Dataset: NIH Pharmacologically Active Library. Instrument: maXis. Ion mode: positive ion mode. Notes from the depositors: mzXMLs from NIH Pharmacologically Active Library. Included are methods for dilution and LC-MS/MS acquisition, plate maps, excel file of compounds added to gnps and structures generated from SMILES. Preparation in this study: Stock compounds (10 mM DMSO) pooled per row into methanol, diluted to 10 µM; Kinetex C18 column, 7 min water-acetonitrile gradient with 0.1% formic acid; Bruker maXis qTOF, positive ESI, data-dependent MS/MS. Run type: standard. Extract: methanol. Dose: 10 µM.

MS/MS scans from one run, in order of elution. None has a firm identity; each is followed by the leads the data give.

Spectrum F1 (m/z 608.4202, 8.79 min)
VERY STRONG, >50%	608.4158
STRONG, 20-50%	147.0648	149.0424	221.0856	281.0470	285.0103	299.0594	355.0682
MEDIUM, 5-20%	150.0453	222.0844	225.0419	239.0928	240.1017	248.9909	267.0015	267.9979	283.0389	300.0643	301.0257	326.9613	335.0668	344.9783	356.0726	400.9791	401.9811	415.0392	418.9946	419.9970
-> Reads as siloxane background ion. This scan alone may not settle the call.

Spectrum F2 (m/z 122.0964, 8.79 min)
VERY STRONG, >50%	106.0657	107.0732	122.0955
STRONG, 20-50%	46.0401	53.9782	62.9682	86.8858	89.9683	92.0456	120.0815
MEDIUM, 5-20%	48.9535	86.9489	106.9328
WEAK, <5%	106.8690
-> Ion C8H12N+, likely [M+H]+ of C8H11N; structure open.

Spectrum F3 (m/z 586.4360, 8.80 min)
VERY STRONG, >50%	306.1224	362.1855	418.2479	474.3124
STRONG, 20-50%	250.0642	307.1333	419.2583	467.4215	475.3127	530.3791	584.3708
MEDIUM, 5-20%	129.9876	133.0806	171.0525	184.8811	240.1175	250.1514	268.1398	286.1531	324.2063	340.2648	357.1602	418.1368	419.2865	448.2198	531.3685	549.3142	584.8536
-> Tentative composition C36H61NO3P+. This scan alone may not settle the call.

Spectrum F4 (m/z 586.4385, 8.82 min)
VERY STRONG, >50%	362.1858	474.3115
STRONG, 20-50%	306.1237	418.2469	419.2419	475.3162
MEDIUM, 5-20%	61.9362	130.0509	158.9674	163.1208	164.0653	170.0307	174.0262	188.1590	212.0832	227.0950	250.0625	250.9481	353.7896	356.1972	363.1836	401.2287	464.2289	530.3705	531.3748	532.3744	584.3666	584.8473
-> Tentative composition C36H61NO3P+. This scan alone may not settle the call.

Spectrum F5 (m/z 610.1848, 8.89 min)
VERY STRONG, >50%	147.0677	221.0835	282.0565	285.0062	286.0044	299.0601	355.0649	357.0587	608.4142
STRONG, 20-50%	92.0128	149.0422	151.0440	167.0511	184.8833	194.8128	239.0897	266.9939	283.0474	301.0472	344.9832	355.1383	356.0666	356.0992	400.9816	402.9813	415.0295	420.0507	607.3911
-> Reads as siloxane background ion. This scan alone may not settle the call.

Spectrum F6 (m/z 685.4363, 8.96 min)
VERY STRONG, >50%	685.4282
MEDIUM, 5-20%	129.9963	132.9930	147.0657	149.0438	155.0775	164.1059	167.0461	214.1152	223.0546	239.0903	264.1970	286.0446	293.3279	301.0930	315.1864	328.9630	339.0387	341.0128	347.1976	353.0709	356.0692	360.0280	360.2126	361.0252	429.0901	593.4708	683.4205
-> Tentative composition C42H63NaO4P+. Another ion of the same compound would help confirm this.

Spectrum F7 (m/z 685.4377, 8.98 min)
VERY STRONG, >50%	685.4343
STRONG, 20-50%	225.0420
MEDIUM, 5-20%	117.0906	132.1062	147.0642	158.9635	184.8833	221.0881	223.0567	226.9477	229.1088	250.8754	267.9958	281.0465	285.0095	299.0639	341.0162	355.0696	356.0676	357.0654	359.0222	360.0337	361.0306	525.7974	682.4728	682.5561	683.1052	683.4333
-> Tentative composition C42H63NaO4P+. Another ion of the same compound would help confirm this.

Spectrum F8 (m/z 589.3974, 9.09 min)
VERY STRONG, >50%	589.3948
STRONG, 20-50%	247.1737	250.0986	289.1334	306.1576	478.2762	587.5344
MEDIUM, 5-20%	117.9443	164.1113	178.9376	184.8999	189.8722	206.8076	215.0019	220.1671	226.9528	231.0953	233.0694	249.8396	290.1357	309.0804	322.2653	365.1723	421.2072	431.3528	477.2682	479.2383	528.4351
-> Tentative composition C33H57N4OS2+.
Chance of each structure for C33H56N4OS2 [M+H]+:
- CCCCCCCCSc1nc(Nc2cc(C(C)(C)C)c(O)c(C(C)(C)C)c2)nc(SCCCCCCCC)n1 (48%)
- other (52%)
Peak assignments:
- 589.3948: C33H57N4OS2+ (precursor)
- 477.2682: C25H41N4OS2+ loss of C8H16
- 421.2072: C21H33N4OS2+ loss of C12H24
- 365.1723: C19H29N2OS2+
- 306.1576: C19H20N3O+
- 233.0694: C15H9N2O+
- 164.1113: C7H18NOS+

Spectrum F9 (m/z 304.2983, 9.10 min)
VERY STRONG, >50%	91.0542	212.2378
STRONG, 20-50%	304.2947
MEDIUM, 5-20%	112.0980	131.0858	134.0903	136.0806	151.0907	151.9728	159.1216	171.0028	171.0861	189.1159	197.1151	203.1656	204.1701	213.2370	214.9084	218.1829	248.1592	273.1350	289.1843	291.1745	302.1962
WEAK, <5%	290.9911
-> Ion formula C21H38N+; adduct and structure open. Some main peaks are unassigned, so the spectrum may be mixed.

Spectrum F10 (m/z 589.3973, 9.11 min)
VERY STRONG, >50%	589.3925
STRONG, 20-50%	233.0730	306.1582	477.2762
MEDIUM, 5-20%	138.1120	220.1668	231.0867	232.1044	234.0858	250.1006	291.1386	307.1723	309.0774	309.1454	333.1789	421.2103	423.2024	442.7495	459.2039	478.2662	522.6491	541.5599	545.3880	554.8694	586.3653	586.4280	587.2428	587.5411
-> Ion C33H57N4OS2+, likely [M+H]+ of C33H56N4OS2; structure open.
